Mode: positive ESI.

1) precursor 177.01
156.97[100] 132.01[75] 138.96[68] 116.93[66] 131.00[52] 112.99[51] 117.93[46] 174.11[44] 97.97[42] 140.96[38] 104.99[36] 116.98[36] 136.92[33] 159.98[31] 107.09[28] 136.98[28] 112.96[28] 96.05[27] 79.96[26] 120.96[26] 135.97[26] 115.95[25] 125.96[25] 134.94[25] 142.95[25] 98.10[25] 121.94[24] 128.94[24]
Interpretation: Likely inorganic or metal-containing ion. (p = 0.65). RT 0.8 min.

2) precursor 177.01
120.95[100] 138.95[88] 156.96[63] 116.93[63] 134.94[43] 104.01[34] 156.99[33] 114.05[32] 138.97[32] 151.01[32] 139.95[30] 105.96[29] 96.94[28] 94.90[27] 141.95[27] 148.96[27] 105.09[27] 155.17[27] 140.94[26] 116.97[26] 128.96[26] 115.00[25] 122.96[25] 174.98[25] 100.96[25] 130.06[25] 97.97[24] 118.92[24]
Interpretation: Likely inorganic or metal-containing ion. (p = 0.65). RT 1.0 min.

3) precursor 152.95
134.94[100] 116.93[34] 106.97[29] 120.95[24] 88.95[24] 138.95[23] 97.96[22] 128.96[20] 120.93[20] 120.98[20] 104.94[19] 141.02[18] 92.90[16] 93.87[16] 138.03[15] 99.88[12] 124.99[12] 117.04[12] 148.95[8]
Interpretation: Likely inorganic or metal-containing ion. (p = 0.65). RT 1.5 min.

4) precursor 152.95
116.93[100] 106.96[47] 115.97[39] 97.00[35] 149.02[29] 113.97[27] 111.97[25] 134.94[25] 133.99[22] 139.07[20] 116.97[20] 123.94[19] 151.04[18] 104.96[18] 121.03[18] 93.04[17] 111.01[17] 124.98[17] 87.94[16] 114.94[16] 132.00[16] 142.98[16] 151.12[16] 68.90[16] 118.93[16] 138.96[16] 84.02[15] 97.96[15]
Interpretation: Likely inorganic or metal-containing ion. (p = 0.65). RT 1.6 min.

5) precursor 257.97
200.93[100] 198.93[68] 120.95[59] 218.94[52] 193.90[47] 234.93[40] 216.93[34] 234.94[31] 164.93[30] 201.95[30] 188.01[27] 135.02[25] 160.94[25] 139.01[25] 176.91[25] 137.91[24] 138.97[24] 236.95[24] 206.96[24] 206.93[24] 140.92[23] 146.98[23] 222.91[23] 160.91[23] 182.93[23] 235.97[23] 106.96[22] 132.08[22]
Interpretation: Likely inorganic or metal-containing ion. (p = 0.65). RT 1.7 min.

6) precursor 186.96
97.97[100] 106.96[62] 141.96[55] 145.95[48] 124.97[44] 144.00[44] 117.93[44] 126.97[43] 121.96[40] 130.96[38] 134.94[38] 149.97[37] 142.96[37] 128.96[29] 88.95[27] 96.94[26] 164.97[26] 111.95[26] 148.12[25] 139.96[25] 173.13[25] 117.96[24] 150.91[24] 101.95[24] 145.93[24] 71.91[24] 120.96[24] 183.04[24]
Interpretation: Likely inorganic or metal-containing ion. (p = 0.65). RT 1.9 min.

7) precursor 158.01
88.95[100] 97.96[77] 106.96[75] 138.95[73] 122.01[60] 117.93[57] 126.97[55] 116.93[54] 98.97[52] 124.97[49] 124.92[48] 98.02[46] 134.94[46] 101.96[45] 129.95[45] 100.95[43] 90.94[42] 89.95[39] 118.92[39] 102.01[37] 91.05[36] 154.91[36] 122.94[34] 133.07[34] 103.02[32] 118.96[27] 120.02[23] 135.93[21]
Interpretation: Likely inorganic or metal-containing ion. (p = 0.65). RT 2.1 min.

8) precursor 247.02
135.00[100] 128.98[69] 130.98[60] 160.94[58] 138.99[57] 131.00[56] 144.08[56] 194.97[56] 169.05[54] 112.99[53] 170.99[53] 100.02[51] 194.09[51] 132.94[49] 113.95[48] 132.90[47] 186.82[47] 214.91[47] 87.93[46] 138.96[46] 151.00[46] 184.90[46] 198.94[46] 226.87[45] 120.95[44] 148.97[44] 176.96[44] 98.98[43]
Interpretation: Likely inorganic or metal-containing ion. (p = 0.65). RT 4.1 min.

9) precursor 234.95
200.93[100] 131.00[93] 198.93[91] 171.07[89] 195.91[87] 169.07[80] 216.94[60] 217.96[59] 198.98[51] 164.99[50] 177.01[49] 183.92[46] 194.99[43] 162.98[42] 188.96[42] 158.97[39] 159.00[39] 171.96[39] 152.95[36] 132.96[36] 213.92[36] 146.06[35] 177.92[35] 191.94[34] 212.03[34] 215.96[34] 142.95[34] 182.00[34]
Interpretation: Likely inorganic or metal-containing ion. (p = 0.65). RT 5.7 min.

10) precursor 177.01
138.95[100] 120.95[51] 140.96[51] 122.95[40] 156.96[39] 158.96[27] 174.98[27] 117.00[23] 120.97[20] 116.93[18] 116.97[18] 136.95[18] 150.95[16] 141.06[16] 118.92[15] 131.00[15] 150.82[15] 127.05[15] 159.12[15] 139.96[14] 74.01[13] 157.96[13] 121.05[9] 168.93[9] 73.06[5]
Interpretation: Likely inorganic or metal-containing ion. (p = 0.65). RT 5.7 min.

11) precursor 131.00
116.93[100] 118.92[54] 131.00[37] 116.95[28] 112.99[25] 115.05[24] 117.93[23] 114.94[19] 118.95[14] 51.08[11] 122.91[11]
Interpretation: Likely inorganic or metal-containing ion. (p = 0.65). RT 5.7 min.

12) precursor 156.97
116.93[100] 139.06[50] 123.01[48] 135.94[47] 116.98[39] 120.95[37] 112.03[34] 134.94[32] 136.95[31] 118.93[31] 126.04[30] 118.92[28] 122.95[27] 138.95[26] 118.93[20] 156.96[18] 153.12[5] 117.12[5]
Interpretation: Likely inorganic or metal-containing ion. (p = 0.65). RT 5.8 min.

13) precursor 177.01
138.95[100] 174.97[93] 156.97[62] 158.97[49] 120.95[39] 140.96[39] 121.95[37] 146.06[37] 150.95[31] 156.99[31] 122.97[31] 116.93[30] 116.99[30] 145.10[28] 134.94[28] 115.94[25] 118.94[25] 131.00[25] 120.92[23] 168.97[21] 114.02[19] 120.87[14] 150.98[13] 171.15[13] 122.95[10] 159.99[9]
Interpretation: Likely inorganic or metal-containing ion. (p = 0.65). RT 5.9 min.

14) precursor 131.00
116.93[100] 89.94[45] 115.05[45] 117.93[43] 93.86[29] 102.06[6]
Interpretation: Likely inorganic or metal-containing ion. (p = 0.65). RT 6.1 min.

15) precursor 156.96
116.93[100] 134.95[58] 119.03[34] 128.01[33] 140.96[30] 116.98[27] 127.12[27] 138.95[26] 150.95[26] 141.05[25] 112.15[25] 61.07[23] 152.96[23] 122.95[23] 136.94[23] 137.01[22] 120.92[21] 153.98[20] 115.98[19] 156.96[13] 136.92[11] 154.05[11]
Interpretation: Likely inorganic or metal-containing ion. (p = 0.65). RT 6.3 min.

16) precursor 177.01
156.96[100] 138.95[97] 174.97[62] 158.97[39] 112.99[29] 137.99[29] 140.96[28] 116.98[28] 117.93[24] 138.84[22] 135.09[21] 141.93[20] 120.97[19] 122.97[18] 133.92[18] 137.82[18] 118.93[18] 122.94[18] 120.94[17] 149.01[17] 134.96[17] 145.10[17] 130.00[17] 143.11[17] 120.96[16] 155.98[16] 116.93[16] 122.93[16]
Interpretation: Likely inorganic or metal-containing ion. (p = 0.65). RT 6.3 min.

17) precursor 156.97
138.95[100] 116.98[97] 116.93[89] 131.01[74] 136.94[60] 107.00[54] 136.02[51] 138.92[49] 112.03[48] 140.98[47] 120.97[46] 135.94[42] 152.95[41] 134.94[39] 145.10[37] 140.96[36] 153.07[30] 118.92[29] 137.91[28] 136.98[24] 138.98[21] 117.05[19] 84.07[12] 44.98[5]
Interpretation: Likely inorganic or metal-containing ion. (p = 0.65). RT 6.3 min.

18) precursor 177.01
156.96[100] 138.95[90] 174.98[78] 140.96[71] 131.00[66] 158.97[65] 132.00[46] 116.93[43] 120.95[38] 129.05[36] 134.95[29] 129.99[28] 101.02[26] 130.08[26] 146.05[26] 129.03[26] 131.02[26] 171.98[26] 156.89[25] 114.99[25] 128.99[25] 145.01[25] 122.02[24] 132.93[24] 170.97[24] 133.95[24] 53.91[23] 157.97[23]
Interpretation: Likely inorganic or metal-containing ion. (p = 0.65). RT 6.4 min.

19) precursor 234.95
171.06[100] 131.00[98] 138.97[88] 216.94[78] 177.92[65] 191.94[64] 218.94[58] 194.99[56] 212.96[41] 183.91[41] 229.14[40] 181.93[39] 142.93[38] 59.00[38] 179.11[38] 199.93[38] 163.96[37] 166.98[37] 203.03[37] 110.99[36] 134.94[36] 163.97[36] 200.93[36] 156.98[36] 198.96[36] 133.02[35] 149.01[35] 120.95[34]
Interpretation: Likely inorganic or metal-containing ion. (p = 0.65). RT 6.6 min.

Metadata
Sample origin: Homo sapiens
Mass spectrometer: maXis
Preparation in this study: Sputum collected in liquid nitrogen dewar; extracted with ethyl acetate and methanol; 1 hour HPLC run on maXis QTOF.
Clinical group: cystic fibrosis
Material: sputum
Method: maXis, HPLC 1 hour
Dataset: HPLC CF Sputa Ex v St May 2014 maxis
MassIVE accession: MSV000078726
